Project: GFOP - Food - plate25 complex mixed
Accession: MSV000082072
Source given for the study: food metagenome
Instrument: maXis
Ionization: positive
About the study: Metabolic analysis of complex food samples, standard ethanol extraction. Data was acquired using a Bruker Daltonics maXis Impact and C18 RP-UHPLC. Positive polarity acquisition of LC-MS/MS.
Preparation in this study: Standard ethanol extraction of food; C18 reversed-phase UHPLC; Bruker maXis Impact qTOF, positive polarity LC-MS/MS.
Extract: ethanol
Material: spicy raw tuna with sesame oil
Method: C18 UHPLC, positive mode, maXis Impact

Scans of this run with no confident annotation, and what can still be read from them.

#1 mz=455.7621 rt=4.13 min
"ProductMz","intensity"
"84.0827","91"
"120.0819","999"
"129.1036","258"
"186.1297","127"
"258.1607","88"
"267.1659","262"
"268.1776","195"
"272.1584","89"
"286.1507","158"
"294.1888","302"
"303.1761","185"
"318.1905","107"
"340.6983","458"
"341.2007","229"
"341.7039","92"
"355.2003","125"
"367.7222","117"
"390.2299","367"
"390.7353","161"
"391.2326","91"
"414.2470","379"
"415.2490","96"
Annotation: Low-mass fragments fit 129.1036 C6H13N2O+, 120.0819 C8H10N+. Commonly read as 120.0819 (phenylalanine immonium), though other structures fit.

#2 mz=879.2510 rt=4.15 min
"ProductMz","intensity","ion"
"127.0409","24",""
"135.0457","34","C8H7O2+"
"145.0504","56","C6H9O4+"
"163.0609","16","C6H11O5+"
"203.0702","21",""
"233.0817","22","C13H13O4+"
"263.0612","73","C6H15O11+"
"331.1026","19",""
"353.1045","18","C20H17O6+"
"363.0587","15","C13H15O12+"
"367.0873","26",""
"448.1138","282",""
"449.1163","46",""
"509.1477","35",""
"525.1130","159","C19H25O17+"
"526.1176","28",""
"691.1943","22",""
"876.2410","43",""
"876.7476","49",""
"877.2455","29",""
"877.7458","12",""
"879.2521","999",""
Annotation: Tentatively OCC1OC(OCC2OC(Oc3cc4c(cc3C3OCC5C(c6ccc7c(c6)OCO7)OCC35)OCO4)C(OC3OC(CO)C(O)C(O)C3O)C(O)C2O)C(O)C(O)C1O or a related isomer (C38H48O22, [M+Na]+). (p = 0.52).
Structure candidates for C38H48O22 [M+Na]+, most likely first: OCC1OC(OCC2OC(Oc3cc4c(cc3C3OCC5C(c6ccc7c(c6)OCO7)OCC35)OCO4)C(OC3OC(CO)C(O)C(O)C3O)C(O)C2O)C(O)C(O)C1O, p=0.11; OCC1OC(OC2C(CO)OC(OC3C(CO)OC(Oc4cc5c(cc4C4OCC6C(c7ccc8c(c7)OCO8)OCC46)OCO5)C(O)C3O)C(O)C2O)C(O)C(O)C1O, p=0.07; OCC1OC(OCC2OC(Oc3cc4c(cc3C3OCC5C(c6ccc7c(c6)OCO7)OCC35)OCO4)C(O)C(OC3OC(CO)C(O)C(O)C3O)C2O)C(O)C(O)C1O, p=0.06; OCC1OC(OCC2OC(OCC3OC(Oc4cc5c(cc4C4OCC6C(c7ccc8c(c7)OCO8)OCC46)OCO5)C(O)C(O)C3O)C(O)C(O)C2O)C(O)C(O)C1O, p=0.05; OCC1OC(OCC2OC(Oc3cc(C4OCC5C(c6ccc7c(c6)OCO7)OCC45)cc4c3OCO4)C(OC3OC(CO)C(O)C(O)C3O)C(O)C2O)C(O)C(O)C1O, p=0.03; not listed, p=0.68

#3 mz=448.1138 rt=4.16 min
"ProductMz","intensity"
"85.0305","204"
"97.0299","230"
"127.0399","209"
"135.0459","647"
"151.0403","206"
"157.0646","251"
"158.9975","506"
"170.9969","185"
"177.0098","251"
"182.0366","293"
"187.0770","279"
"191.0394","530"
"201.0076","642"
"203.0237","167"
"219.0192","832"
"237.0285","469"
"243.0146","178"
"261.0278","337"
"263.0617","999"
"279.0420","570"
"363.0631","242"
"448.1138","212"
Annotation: Probably not a sample metabolite as such: calcium adduct ion, CaC16H26NO11+. (p = 0.52)

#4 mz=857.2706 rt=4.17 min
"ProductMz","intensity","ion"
"85.0303","226",""
"91.0412","68",""
"97.0292","62","C5H5O2+"
"127.0396","231","C6H7O3+"
"135.0442","331","C8H7O2+"
"145.0504","999","C6H9O4+"
"146.0541","86",""
"151.0382","115",""
"163.0612","771","C6H11O5+"
"164.0649","80",""
"173.0606","165","C11H9O2+"
"185.0612","242","C12H9O2+"
"187.0737","60",""
"203.0712","460","C12H11O3+"
"215.0712","98","C13H11O3+"
"233.0812","430","C13H13O4+"
"305.0810","66","C19H13O4+"
"323.0921","177","C19H15O5+"
"325.1100","211","C19H17O5+"
"335.0931","173","C20H15O5+"
"353.1019","213","C20H17O6+"
"354.1061","66",""
Annotation: Tentatively OCC1OC(OCC2OC(Oc3cc4c(cc3C3OCC5C(c6ccc7c(c6)OCO7)OCC35)OCO4)C(OC3OC(CO)C(O)C(O)C3O)C(O)C2O)C(O)C(O)C1O or a related isomer (C38H48O22, [M+H]+). (p = 0.52).
Structure candidates for C38H48O22 [M+H]+, most likely first: OCC1OC(OCC2OC(Oc3cc4c(cc3C3OCC5C(c6ccc7c(c6)OCO7)OCC35)OCO4)C(OC3OC(CO)C(O)C(O)C3O)C(O)C2O)C(O)C(O)C1O, p=0.28; OCC1OC(OCC2OC(Oc3cc4c(cc3C3OCC5C(c6ccc7c(c6)OCO7)OCC35)OCO4)C(O)C(OC3OC(CO)C(O)C(O)C3O)C2O)C(O)C(O)C1O, p=0.12; OCC1OC(OCC2OC(OCC3OC(Oc4cc5c(cc4C4OCC6C(c7ccc8c(c7)OCO8)OCC46)OCO5)C(O)C(O)C3O)C(O)C(O)C2O)C(O)C(O)C1O, p=0.07; not listed, p=0.53

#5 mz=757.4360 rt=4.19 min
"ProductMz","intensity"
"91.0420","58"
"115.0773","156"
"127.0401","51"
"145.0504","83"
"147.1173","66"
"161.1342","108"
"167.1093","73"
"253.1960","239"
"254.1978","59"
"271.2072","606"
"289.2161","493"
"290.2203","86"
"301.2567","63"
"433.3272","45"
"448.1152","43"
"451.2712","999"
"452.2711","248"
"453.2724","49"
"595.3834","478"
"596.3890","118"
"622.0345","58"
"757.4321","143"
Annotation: Neutral losses: C6H10O5 to 595.3834. Low-mass fragments fit 161.1342 C12H17+, 147.1173 C11H15+, 127.0401 C6H7O3+.

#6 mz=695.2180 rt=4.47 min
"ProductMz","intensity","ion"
"85.0307","119",""
"127.0408","129",""
"135.0448","974","C8H7O2+"
"136.0481","98",""
"145.0509","286","C6H9O4+"
"151.0391","382","C8H7O3+"
"173.0609","564","C11H9O2+"
"185.0608","535","C12H9O2+"
"186.0659","122",""
"187.0766","145","C12H11O2+"
"203.0710","999","C12H11O3+"
"204.0736","125",""
"215.0714","239","C13H11O3+"
"233.0820","639","C13H13O4+"
"249.0771","92","C13H13O5+"
"293.0833","136","C18H13O4+"
"305.0806","150",""
"323.0930","297","C19H15O5+"
"335.0923","452","C20H15O5+"
"336.0979","104",""
"353.1033","522","C20H17O6+"
"354.1078","106",""
Annotation: Tentatively OCC1OC(OC2C(O)C(CO)OC(Oc3cc4c(cc3C3OCC5C(c6ccc7c(c6)OCO7)OCC35)OCO4)C2O)C(O)C(O)C1O or a related isomer (C32H38O17, [M+H]+). Class: Lignan glycosides. (p = 0.52).
Structure candidates for C32H38O17 [M+H]+, most likely first: Neocuscutoside C, OCC1OC(OCC2OC(Oc3cc4c(cc3C3OCC5C(c6ccc7c(c6)OCO7)OCC35)OCO4)C(O)C(O)C2O)C(O)C(O)C1O, p=0.20; Sesaminol glucosyl-(1->2)-glucoside, OCC1OC(OC2C(Oc3cc4c(cc3C3OCC5C(c6ccc7c(c6)OCO7)OCC35)OCO4)OC(CO)C(O)C2O)C(O)C(O)C1O, p=0.16; OCC1OC(OC2C(CO)OC(Oc3cc4c(cc3C3OCC5C(c6ccc7c(c6)OCO7)OCC35)OCO4)C(O)C2O)C(O)C(O)C1O, p=0.07; OCC1OC(OC2C(O)C(CO)OC(Oc3cc4c(cc3C3OCC5C(c6ccc7c(c6)OCO7)OCC35)OCO4)C2O)C(O)C(O)C1O, p=0.04; not listed, p=0.53

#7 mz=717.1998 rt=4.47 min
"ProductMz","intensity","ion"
"85.0291","18",""
"135.0450","307","C8H7O2+"
"136.0473","43",""
"145.0503","51","C6H9O4+"
"158.9972","23",""
"173.0601","39","C11H9O2+"
"187.0785","22",""
"203.0718","125","C12H11O3+"
"204.0737","23",""
"215.0714","41","C13H11O3+"
"233.0821","78","C13H13O4+"
"234.0829","32",""
"347.0971","140","C12H20NaO10+"
"363.0615","60",""
"367.0887","139",""
"368.0886","18",""
"381.0759","28",""
"485.1288","55","C19H26NaO13+"
"487.1427","540","C19H28NaO13+"
"488.1458","108",""
"503.1072","54","C20H23O15+"
"717.2009","999","C32H38NaO17+ (precursor)"
Annotation: Likely formula C32H38O17 ([M+Na]+, ion C32H38NaO17+). (p = 0.88).
Structure candidates for C32H38O17 [M+Na]+, most likely first: Sesaminol glucosyl-(1->2)-glucoside, OCC1OC(OC2C(Oc3cc4c(cc3C3OCC5C(c6ccc7c(c6)OCO7)OCC35)OCO4)OC(CO)C(O)C2O)C(O)C(O)C1O, p=0.12; OCC1OC(OC2C(CO)OC(Oc3cc4c(cc3C3OCC5C(c6ccc7c(c6)OCO7)OCC35)OCO4)C(O)C2O)C(O)C(O)C1O, p=0.05; O=C(c1ccc2c(c1)OCO2)C1COC(c2ccc3c(c2)OCO3)C1COC1OC(CO)C(OC2OC(CO)C(O)C(O)C2O)C(O)C1O, p=0.04; Neocuscutoside C, OCC1OC(OCC2OC(Oc3cc4c(cc3C3OCC5C(c6ccc7c(c6)OCO7)OCC35)OCO4)C(O)C(O)C2O)C(O)C(O)C1O, p=0.04; not listed, p=0.75

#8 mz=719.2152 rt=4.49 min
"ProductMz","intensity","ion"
"135.0452","156","C8H7O2+"
"136.0487","14",""
"158.9968","14",""
"185.0133","12",""
"203.0714","34","C12H11O3+"
"204.0750","11",""
"219.0194","16",""
"233.0798","8",""
"245.0332","9",""
"345.0496","10",""
"347.0959","41","C12H20NaO10+"
"363.0597","33","C13H15O12+"
"381.0710","23",""
"487.1433","405","C19H28NaO13+"
"488.1465","91",""
"489.1471","18",""
"503.1079","38","C20H23O15+"
"504.1100","10",""
"717.2001","17",""
"719.2167","999","C32H40NaO17+ (precursor)"
Annotation: Tentatively Sesamolinol 4'-O-b-glucosyl (1->6)-O-b-glucoside, COc1cc(OC2OCC3C(c4ccc5c(c4)OCO5)OCC23)ccc1OC1OC(COC2OC(CO)C(O)C(O)C2O)C(O)C(O)C1O or a related isomer (C32H40O17, [M+Na]+). (p = 0.51).
Structure candidates for C32H40O17 [M+Na]+, most likely first: Sesamolinol 4'-O-b-glucosyl (1->6)-O-b-glucoside, COc1cc(OC2OCC3C(c4ccc5c(c4)OCO5)OCC23)ccc1OC1OC(COC2OC(CO)C(O)C(O)C2O)C(O)C(O)C1O, p=0.33; not listed, p=0.67

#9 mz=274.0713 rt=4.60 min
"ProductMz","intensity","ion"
"203.0593","77","C11H9NO3+•"
"214.0506","65","C12H8NO3+ (C2H4O2 lost)"
"231.0535","522","C12H9NO4+•"
"232.0632","46","C12H10NO4+ (C2H2O lost)"
"259.0481","163","C13H9NO5+•"
"274.0727","999","C14H12NO5+ (precursor)"
Annotation: Likely formula C14H11NO5 ([M+H]+, ion C14H12NO5+). (p = 0.71).
Structure candidates for C14H11NO5 [M+H]+, most likely first: COc1cc2oc(=O)cc(C)c2c2c(O)cc(=O)[nH]c12, p=0.23; COc1c(N)c(C)c2c3c(C)c(c(=O)oc13)C(=O)C2=O, p=0.06; COc1ccc2c3oc(=O)cc(O)c3c(=O)n(C)c2c1, p=0.06; 1,6,8-trihydroxy-2-methoxy-10H-acridin-9-one, COc1ccc2[nH]c3cc(O)cc(O)c3c(=O)c2c1O, p=0.04; not listed, p=0.61

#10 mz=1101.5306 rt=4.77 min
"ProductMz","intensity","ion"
"85.0298","211","C4H5O2+"
"109.1023","153","C8H13+"
"111.0466","118",""
"127.0410","95",""
"129.0557","598","C6H9O3+"
"135.1163","105",""
"145.0501","412","C6H9O4+"
"147.0665","999","C6H11O4+"
"149.1306","157",""
"163.0615","376","C6H11O5+"
"163.1522","76",""
"177.1644","110","C13H21+"
"189.1661","78",""
"215.1792","84",""
"237.0769","77","C12H13O5+"
"271.2425","560","C20H31+"
"272.2429","73",""
"273.0989","320","C12H17O7+"
"309.1179","832",""
"310.1258","67",""
"325.1186","189",""
"399.2961","95",""
Annotation: Tentatively C=CC(C)(CCC=C(C)CCC=C(C)CCC=C(C)COC1OC(COC2OC(C)C(O)C(O)C2O)C(O)C(O)C1OC1OC(CO)C(O)C(O)C1O)OC1OC(CO)C(OC2OC(CO)C(O)C(O)C2O)C(O)C1O or a related isomer (C50H84O26, [M+H]+). Class: Prenol lipids. (p = 0.53).
Structure candidates for C50H84O26 [M+H]+, most likely first: C=CC(C)(CCC=C(C)CCC=C(C)CCC=C(C)COC1OC(COC2OC(C)C(O)C(O)C2O)C(O)C(O)C1OC1OC(CO)C(O)C(O)C1O)OC1OC(CO)C(O)C(O)C1OC1OC(CO)C(O)C(O)C1O, p=0.20; Capsianoside III, C=CC(C)(CCC=C(C)CCC=C(C)CCC=C(C)COC1OC(CO)C(O)C(O)C1OC1OC(COC2OC(C)C(O)C(O)C2O)C(O)C(O)C1O)OC1OC(CO)C(O)C(O)C1OC1OC(CO)C(O)C(O)C1O, p=0.17; C=CC(C)(CCC=C(C)CCC=C(C)CCC=C(C)COC1OC(COC2OC(C)C(O)C(O)C2O)C(O)C(O)C1OC1OC(CO)C(O)C(O)C1O)OC1OC(CO)C(OC2OC(CO)C(O)C(O)C2O)C(O)C1O, p=0.05; C=CC(C)(CCC=C(C)CCC=C(C)C(O)CC=C(C)COC1OC(COC2OC(C)C(O)C(O)C2O)C(OC2OC(C)C(O)C(O)C2O)C(O)C1O)OC1OC(CO)C(O)C(O)C1OC1OC(CO)C(O)C(O)C1O, p=0.04; not listed, p=0.54

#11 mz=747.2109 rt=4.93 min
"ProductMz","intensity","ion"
"129.0600","48",""
"151.0775","32",""
"271.2449","83","C20H31+"
"273.0603","67","C9H14NaO8+"
"329.0885","56","C14H17O9+"
"411.0682","46",""
"418.3073","35",""
"419.1340","88",""
"426.0864","116",""
"440.1101","67",""
"441.1204","496",""
"442.1172","137",""
"511.1061","35","C20H24NaO14+"
"603.1632","35",""
"685.2070","70",""
"686.2169","45",""
"687.1884","59",""
"747.2122","999","C33H40NaO18+ (precursor)"
Annotation: Tentatively Natsudaidain 3-(4-O-3-hydroxy-3-methylglutaroylglucoside), COc1ccc(-c2oc3c(OC)c(OC)c(OC)c(OC)c3c(=O)c2OC2OC(CO)C(OC(=O)CC(C)(O)CC(=O)O)C(O)C2O)cc1OC or a related isomer (C33H40O18, [M+Na]+). Class: Flavonoids. (p = 0.51).
Structure candidates for C33H40O18 [M+Na]+, most likely first: Natsudaidain 3-(4-O-3-hydroxy-3-methylglutaroylglucoside), COc1ccc(-c2oc3c(OC)c(OC)c(OC)c(OC)c3c(=O)c2OC2OC(CO)C(OC(=O)CC(C)(O)CC(=O)O)C(O)C2O)cc1OC, p=0.31; COc1ccc(-c2oc3c(OC)c(OC)c(OC)c(OC)c3c(=O)c2OC2OC(COC(=O)CC(C)(O)CC(=O)O)C(O)C(O)C2O)cc1OC, p=0.27; not listed, p=0.42

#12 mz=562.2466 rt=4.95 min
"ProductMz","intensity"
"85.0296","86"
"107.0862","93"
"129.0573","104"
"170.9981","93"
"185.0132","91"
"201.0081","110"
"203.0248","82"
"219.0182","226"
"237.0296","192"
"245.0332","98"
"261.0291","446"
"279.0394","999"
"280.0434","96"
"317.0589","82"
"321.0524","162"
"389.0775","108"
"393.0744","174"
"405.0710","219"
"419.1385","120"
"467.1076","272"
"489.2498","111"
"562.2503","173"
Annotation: Low-mass fragments fit 107.0862 C8H11+, 85.0296 C4H5O2+.

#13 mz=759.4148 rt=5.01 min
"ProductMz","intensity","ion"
"81.0740","193",""
"95.0869","228","C7H11+"
"107.0864","254","C8H11+"
"109.1010","235","C8H13+"
"121.1050","213",""
"129.0556","560","C6H9O3+"
"131.0871","211","C10H11+"
"133.1023","237","C10H13+"
"135.1172","193","C10H15+"
"147.0645","322",""
"147.1181","284","C11H15+"
"159.1194","352",""
"161.1350","366",""
"173.1342","293","C13H17+"
"175.1483","334","C13H19+"
"187.1515","307",""
"199.1481","258","C15H19+"
"213.1641","220","C16H21+"
"269.2284","999","C20H29+"
"271.2428","190","C20H31+"
"287.2358","665",""
"389.1078","638","C16H21O11+"
Annotation: Likely formula C38H62O15 ([M+H]+, ion C38H63O15+). Class: Prenol lipids. (p = 0.78)

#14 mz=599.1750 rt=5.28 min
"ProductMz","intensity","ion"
"135.0462","42",""
"162.0296","58",""
"227.0541","40","C8H12NaO6+"
"367.1010","999","C15H20NaO9+"
"368.1039","165",""
"369.1072","35",""
"599.1744","922","C28H32NaO13+ (precursor)"
Annotation: Likely formula C28H32O13 ([M+Na]+, ion C28H32NaO13+). (p = 0.89)

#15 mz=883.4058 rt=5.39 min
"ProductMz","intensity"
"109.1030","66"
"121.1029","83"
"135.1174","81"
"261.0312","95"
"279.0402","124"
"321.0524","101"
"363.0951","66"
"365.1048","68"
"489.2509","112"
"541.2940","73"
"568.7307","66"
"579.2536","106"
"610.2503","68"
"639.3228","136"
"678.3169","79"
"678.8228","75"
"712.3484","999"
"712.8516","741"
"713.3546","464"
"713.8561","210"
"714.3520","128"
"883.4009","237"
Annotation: Low-mass fragments fit 135.1174 C10H15+, 121.1029 C9H13+.

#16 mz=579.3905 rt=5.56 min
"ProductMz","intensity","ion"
"85.0293","46","C4H5O2+"
"115.0779","49",""
"147.1197","80",""
"161.1329","265","C12H17+"
"162.1380","35",""
"173.1298","37",""
"255.2120","237","C19H27+"
"256.2180","56",""
"273.2228","999","C19H29O+"
"274.2249","277",""
"417.3349","222",""
"418.3372","51",""
"579.3906","49","C33H55O8+ (precursor)"
Annotation: [M+H]+ of C33H54O8; probably Timosaponin a1, CC1CCC2(OC1)OC1CC3C4CCC5CC(OC6OC(CO)C(O)C(O)C6O)CCC5(C)C4CCC3(C)C1C2C or a near isomer. (p = 0.72).
Structure candidates, most likely first: Timosaponin a1, CC1CCC2(OC1)OC1CC3C4CCC5CC(OC6OC(CO)C(O)C(O)C6O)CCC5(C)C4CCC3(C)C1C2C as [M+H]+, p=0.20; Asparagoside B, CC(CCC1(O)OC2CC3C4CCC5CC(O)CCC5(C)C4CCC3(C)C2C1C)COC1OC(CO)C(O)C(O)C1O as [M+H-H2O]+, p=0.07; not listed, p=0.73

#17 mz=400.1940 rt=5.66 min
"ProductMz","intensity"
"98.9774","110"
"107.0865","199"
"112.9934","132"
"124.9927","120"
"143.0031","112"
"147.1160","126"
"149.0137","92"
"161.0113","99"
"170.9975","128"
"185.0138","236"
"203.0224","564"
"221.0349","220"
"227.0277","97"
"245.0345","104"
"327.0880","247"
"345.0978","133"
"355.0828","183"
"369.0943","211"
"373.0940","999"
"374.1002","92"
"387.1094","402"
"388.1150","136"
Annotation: Low-mass fragments fit 107.0865 C8H11+.

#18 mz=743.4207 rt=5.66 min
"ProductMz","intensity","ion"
"85.0301","334",""
"109.1027","203","C8H13+"
"121.1028","251","C9H13+"
"129.0556","670","C6H9O3+"
"135.1175","208","C10H15+"
"147.0651","509","C6H11O4+"
"147.1181","180","C11H15+"
"149.1333","342","C11H17+"
"159.1184","199","C12H15+"
"161.1324","223",""
"163.1494","175","C12H19+"
"175.1492","174","C13H19+"
"201.1644","179","C15H21+"
"215.1805","254","C16H23+"
"239.0932","220","C12H15O5+"
"269.2257","262",""
"271.2437","999","C20H31+"
"272.2454","249",""
"275.1144","168","C12H19O7+"
"381.2802","195","C26H37O2+"
"399.2903","303","C26H39O3+"
"417.3008","535","C26H41O4+"
Annotation: Likely formula C38H62O14 ([M+H]+, ion C38H63O14+). Class: Prenol lipids. (p = 0.77)

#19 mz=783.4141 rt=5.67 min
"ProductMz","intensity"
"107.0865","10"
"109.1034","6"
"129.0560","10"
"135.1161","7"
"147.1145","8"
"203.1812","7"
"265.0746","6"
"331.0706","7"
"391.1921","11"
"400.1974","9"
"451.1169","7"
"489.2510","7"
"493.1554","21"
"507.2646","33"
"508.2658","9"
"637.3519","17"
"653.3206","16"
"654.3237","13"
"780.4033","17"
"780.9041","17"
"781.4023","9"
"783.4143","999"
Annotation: Low-mass fragments fit 129.0560 C6H9O3+, 107.0865 C8H11+.

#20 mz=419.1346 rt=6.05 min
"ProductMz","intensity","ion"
"328.0603","39",""
"343.0822","76","C18H15O7+ (C3H8O2 lost)"
"346.0700","49",""
"361.0927","267","C18H17O8+ (C3H6O lost)"
"362.0944","36",""
"371.0778","76","C19H15O8+ (C2H8O lost)"
"374.0563","34",""
"386.1037","55",""
"389.0875","999","C19H17O9+ (C2H6 lost)"
"390.0920","159",""
"391.0981","41",""
"404.1124","245","C20H20O9+•"
"405.1124","68",""
"419.1337","332","C21H23O9+ (precursor)"
Annotation: Tentatively 7-Hydroxy-3,3',4',5,6,8-hexamethoxyflavone, COc1ccc(-c2oc3c(OC)c(O)c(OC)c(OC)c3c(=O)c2OC)cc1OC or a related isomer (C21H22O9, [M+H]+). Class: Flavonoids. (p = 0.53).
Structure candidates for C21H22O9 [M+H]+, most likely first: COc1ccc(-c2oc3c(OC)c(OC)c(OC)c(O)c3c(=O)c2OC)cc1OC, p=0.30; Natsudaidain, COc1ccc(-c2oc3c(OC)c(OC)c(OC)c(OC)c3c(=O)c2O)cc1OC, p=0.07; 7-Hydroxy-3,3',4',5,6,8-hexamethoxyflavone, COc1ccc(-c2oc3c(OC)c(O)c(OC)c(OC)c3c(=O)c2OC)cc1OC, p=0.05; Gardenin A, COc1cc(-c2cc(=O)c3c(O)c(OC)c(OC)c(OC)c3o2)cc(OC)c1OC, p=0.03; not listed, p=0.55

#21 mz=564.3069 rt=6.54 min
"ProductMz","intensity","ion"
"86.0980","51",""
"104.1082","337","C5H14NO+"
"105.1111","28",""
"146.9835","162","C2H5NaO4P+"
"184.0743","75",""
"341.1797","71",""
"342.1804","20",""
"359.2589","44",""
"381.2379","26",""
"461.2039","25",""
"477.1747","50",""
"505.2332","999","C25H39NaO7P+ (C3H9N lost)"
"506.2370","336",""
"507.2401","56",""
"524.3139","44",""
"561.7990","26",""
"564.3057","136",""
Annotation: Likely the lipid LPC 20:5 (C28H48NO7P, [M+Na]+). (p = 0.73)

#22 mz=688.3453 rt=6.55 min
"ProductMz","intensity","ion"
"107.0869","21",""
"119.0873","25",""
"131.0856","21",""
"145.1034","22",""
"152.0697","25",""
"188.0925","126","C8H14NO4+"
"220.0374","101","C7H11NO5P+"
"268.0596","42","C8H15NO7P+"
"304.0779","23",""
"385.2750","999",""
"386.2790","293",""
"387.2819","47",""
"604.3016","23",""
Annotation: Best ion formula, uncertain: C33H55NO12P+. (p = 0.66).
Structure candidates for C33H54NO12P [M+H]+, most likely first: CCC=CCC=CCC=CCC=CCC=CCC=CCCC(=O)OC(CO)COP(=O)(O)OCCNCC1(O)OCC(O)C(O)C1O, p=0.33; CCC=CCC=CCC=CCC=CCC=CCC=CCCC(=O)OCC(O)COP(=O)(O)OCCNCC1(O)OCC(O)C(O)C1O, p=0.14; not listed, p=0.53
